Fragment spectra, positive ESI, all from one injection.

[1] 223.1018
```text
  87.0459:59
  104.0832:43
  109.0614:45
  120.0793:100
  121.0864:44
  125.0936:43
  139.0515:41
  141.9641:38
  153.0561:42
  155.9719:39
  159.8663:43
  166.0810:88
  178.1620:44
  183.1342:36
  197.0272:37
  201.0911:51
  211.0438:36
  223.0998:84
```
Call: Fragments with one fitting formula: 121.0864 C5H13O3+. tR 1.0 min.

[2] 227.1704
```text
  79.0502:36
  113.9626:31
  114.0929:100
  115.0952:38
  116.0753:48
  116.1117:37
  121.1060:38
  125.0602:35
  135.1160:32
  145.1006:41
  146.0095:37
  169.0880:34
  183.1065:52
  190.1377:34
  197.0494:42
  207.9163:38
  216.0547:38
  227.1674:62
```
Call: No confident match or formula. tR 1.1 min.

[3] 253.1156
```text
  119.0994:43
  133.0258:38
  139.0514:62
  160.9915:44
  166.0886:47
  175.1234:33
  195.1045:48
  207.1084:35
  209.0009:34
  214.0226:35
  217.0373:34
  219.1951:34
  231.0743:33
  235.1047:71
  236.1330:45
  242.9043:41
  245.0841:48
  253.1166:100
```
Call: Tentative composition C12H17N2O4+. This spectrum alone may not be enough to confirm it. Much of the strong signal is not assigned to this ion. tR 1.3 min.

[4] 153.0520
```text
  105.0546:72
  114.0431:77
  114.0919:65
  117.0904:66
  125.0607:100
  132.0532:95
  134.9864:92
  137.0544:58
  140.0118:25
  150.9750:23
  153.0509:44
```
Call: Fragments with one fitting formula: 105.0546 C4H9O3+. tR 1.3 min.

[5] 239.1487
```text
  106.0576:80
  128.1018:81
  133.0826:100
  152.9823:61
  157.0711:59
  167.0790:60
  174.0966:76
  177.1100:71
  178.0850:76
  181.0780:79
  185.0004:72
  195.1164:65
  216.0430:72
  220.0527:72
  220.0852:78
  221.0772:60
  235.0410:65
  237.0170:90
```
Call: Tentative composition C10H23O6+. This spectrum alone may not be enough to confirm it. Much of the strong signal is not assigned to this ion. tR 1.3 min.

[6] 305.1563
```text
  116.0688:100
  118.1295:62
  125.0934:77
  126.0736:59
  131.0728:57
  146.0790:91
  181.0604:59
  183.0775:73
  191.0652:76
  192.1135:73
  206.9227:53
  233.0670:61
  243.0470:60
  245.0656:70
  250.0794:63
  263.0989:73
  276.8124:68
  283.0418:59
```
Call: Losses from the precursor: C6H12O6 to 125.0934. tR 1.4 min.

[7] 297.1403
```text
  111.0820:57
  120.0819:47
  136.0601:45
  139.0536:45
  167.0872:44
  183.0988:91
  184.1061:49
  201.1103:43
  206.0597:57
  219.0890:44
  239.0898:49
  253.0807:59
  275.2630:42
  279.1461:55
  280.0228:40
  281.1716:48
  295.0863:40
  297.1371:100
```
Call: Not annotated. tR 1.5 min.

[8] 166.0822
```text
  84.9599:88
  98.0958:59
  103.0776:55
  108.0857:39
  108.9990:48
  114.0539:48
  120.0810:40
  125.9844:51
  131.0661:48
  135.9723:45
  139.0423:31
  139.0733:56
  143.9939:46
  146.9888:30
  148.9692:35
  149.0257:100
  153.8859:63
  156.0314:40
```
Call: Fragments with one fitting formula: 98.0958 C6H12N+. tR 1.5 min.

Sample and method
Sample origin: Homo sapiens
Instrument: maXis
Run details: material: skin swab, ring finger; method: C18 reverse phase, ESI positive, maXis Impact HD; clinical group: healthy; extract: ethanol-water (1:1)
Study: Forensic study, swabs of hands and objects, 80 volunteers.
